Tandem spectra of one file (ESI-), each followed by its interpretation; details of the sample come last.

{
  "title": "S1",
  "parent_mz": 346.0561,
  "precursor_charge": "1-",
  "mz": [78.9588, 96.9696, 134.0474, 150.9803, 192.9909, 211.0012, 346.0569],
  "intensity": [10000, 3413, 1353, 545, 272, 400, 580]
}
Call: [M-H]- of C10H14N5O7P, probably adenosine 5'-monophosphate, Nc1ncnc2c1ncn2C1OC(COP(=O)(O)O)C(O)C1O. Likely class: Purine nucleotides. (p = 0.70). Eluted at 21.9 min.
Assigned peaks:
346.0569 precursor
211.0012 C5H8O7P- from *C1OC(COP(=O)(O)O)C(O)C1O
150.9803 C3H4O5P-
134.0474 C5H4N5- deprotonated adenine
96.9696 H2O4P- dihydrogen phosphate
78.9588 O3P- metaphosphate
Candidates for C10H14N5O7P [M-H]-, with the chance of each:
adenosine 5'-monophosphate, Nc1ncnc2c1ncn2C1OC(COP(=O)(O)O)C(O)C1O: 0.70
not listed: 0.30

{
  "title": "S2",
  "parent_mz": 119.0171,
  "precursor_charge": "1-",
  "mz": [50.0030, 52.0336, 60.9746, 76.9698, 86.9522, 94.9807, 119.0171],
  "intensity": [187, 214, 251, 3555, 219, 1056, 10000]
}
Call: Likely inorganic or metal-containing ion. (p = 0.80). Eluted at 22.0 min.

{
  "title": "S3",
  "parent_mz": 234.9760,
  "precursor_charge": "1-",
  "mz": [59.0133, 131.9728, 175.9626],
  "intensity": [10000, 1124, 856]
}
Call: Low-mass fragments fit 59.0133 C2H3O2-. Ranked ion formulas (unconfirmed): C6H4ClN2O6- (score 0.26, explains 83%). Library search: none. Eluted at 22.1 min.

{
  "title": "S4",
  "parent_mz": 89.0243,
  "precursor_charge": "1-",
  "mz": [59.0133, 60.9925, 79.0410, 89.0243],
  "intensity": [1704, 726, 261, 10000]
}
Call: C3H5O3-; most likely C3H6O3 as [M-H]-. No structure assigned. A better scan would help confirm this. (p = 0.92). Eluted at 22.2 min.
Assigned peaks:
89.0243 precursor
60.9925 CHO3-
59.0133 C2H3O2-
Candidates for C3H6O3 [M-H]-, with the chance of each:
Glyceraldehyde, O=CC(O)CO: 0.14
3-hydroxypropionic acid, O=C(O)CCO: 0.06
oxetane-3,3-diol, OC1(O)COC1: 0.04
not listed: 0.76

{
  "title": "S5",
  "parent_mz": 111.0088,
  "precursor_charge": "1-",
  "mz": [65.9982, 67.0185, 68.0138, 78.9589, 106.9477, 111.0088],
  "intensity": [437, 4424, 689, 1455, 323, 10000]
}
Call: C5H3O3-; most likely C5H4O3 as [M-H]-. No structure assigned. (p = 0.89). Eluted at 22.3 min.
Assigned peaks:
111.0088 precursor
67.0185 C4H3O-
Candidates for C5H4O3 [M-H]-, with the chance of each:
3-Furoic acid, O=C(O)c1ccoc1: 0.14
2-Furoic acid, O=C(O)c1ccco1: 0.07
5-oxo-2H-furan-3-carbaldehyde, O=CC1=CC(=O)OC1: 0.05
Itaconic anhydride, C=C1CC(=O)OC1=O: 0.03
not listed: 0.71

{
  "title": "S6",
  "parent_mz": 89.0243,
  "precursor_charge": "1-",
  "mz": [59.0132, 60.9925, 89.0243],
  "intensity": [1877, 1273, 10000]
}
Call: C3H5O3-; most likely C3H6O3 as [M-H]-. No structure assigned. A better scan would help confirm this. (p = 0.92). Eluted at 22.3 min.
Assigned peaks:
89.0243 precursor
60.9925 CHO3-
59.0132 C2H3O2-
Candidates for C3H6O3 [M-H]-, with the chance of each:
Glyceraldehyde, O=CC(O)CO: 0.14
3-hydroxypropionic acid, O=C(O)CCO: 0.06
oxetane-3,3-diol, OC1(O)COC1: 0.04
not listed: 0.76

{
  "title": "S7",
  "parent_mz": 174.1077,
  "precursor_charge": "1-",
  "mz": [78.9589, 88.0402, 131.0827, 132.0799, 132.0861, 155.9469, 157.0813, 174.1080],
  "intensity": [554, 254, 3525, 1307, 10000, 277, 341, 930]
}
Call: Ion formula C6H13N4O2-; adduct and structure open. What was isolated is the M+1 isotope of that ion. Eluted at 22.4 min.

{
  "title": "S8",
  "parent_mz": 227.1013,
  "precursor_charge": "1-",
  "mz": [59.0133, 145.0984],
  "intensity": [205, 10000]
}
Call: C8H16N2NaO4-; most likely C7H16N2O2 as [M-H+HCOONa]-. No structure assigned. Another ion of the same compound would help confirm this. (p = 0.81). Eluted at 22.4 min.
Assigned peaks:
145.0984 C6H13N2O2-

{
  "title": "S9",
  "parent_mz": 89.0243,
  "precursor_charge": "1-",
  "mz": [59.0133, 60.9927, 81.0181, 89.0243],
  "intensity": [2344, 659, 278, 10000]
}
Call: C3H5O3-; most likely C3H6O3 as [M-H]-. No structure assigned. (p = 0.74). Eluted at 22.5 min.
Assigned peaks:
89.0243 precursor
60.9927 CHO3-
59.0133 C2H3O2-
Candidates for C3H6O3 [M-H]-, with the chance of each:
oxetane-2,2-diol, OC1(O)CCO1: 0.18
3-hydroxypropionic acid, O=C(O)CCO: 0.08
Methoxyacetic acid, COCC(=O)O: 0.08
2-(hydroxymethyl)oxiran-2-ol, OCC1(O)CO1: 0.06
not listed: 0.60

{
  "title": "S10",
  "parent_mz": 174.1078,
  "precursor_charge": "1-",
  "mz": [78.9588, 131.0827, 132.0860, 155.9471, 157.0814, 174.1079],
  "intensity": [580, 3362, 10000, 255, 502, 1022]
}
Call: Ion formula C6H13N4O2-; adduct and structure open. What was isolated is the M+1 isotope of that ion. Eluted at 22.5 min.

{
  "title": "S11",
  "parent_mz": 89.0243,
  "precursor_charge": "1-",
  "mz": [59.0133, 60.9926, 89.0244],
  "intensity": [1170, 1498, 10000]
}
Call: Tentative composition C3H5O3-. (p = 0.78). Eluted at 22.6 min.
Assigned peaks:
89.0244 precursor
60.9926 CHO3-
59.0133 C2H3O2-
Candidates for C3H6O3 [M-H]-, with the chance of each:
Methoxyacetic acid, COCC(=O)O: 0.08
oxetane-2,2-diol, OC1(O)CCO1: 0.07
3-hydroxypropionic acid, O=C(O)CCO: 0.05
oxetane-2,3-diol, OC1COC1O: 0.04
Glyceraldehyde, O=CC(O)CO: 0.04
not listed: 0.72

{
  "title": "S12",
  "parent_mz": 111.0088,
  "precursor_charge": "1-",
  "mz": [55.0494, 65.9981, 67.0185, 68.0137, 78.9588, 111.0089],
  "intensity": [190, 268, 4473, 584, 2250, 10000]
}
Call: C5H3O3-; most likely C5H4O3 as [M-H]-. No structure assigned. (p = 0.89). Eluted at 22.7 min.
Assigned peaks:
111.0089 precursor
67.0185 C4H3O-
Candidates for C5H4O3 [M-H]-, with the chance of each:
3-Furoic acid, O=C(O)c1ccoc1: 0.14
2-Furoic acid, O=C(O)c1ccco1: 0.07
5-oxo-2H-furan-3-carbaldehyde, O=CC1=CC(=O)OC1: 0.05
Itaconic anhydride, C=C1CC(=O)OC1=O: 0.03
not listed: 0.71

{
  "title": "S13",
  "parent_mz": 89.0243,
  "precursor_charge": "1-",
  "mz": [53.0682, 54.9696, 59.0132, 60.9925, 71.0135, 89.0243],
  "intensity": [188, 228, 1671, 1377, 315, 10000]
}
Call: C3H5O3-; most likely C3H6O3 as [M-H]-. No structure assigned. (p = 0.88). Eluted at 22.7 min.
Assigned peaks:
89.0243 precursor
71.0135 C3H3O2-
60.9925 CHO3-
59.0132 C2H3O2-
Candidates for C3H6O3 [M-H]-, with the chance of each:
3-hydroxypropionic acid, O=C(O)CCO: 0.49
Dihydroxyacetone, O=C(CO)CO: 0.14
oxetane-2,2-diol, OC1(O)CCO1: 0.03
not listed: 0.34

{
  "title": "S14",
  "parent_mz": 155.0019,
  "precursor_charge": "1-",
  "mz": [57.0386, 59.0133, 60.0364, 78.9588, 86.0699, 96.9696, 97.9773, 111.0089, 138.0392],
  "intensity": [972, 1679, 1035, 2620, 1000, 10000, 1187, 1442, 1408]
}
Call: Likely inorganic or metal-containing ion. (p = 0.80). Eluted at 22.7 min.

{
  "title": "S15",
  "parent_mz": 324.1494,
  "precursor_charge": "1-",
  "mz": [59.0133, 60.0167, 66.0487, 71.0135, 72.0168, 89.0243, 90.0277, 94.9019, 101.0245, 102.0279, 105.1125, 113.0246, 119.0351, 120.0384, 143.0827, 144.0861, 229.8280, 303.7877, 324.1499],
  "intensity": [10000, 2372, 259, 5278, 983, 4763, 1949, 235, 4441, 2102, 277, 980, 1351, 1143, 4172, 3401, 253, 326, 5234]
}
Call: [M-H]- of C12H24N2O8; a weak lead is 5-(beta-galactosyloxy)-lysine, NCC(CCC(N)C(=O)O)OC1OC(CO)C(O)C(O)C1O or something close to it. What was isolated is the M+1 isotope of that ion. (p = 0.53). Eluted at 22.9 min.

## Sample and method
Organism or sample type: Mus musculus
Mass spectrometer: Thermo Exactive Plus Orbitrap
Sample metadata: genotype: wild type; material: bone marrow-derived macrophages; method: HILIC, negative mode; time: 9 h; treatment: medium control (no LPS, complete medium); chromatography: HILIC; XBridge BEH Amide (150 x 2.1mm, 2.5um)
Data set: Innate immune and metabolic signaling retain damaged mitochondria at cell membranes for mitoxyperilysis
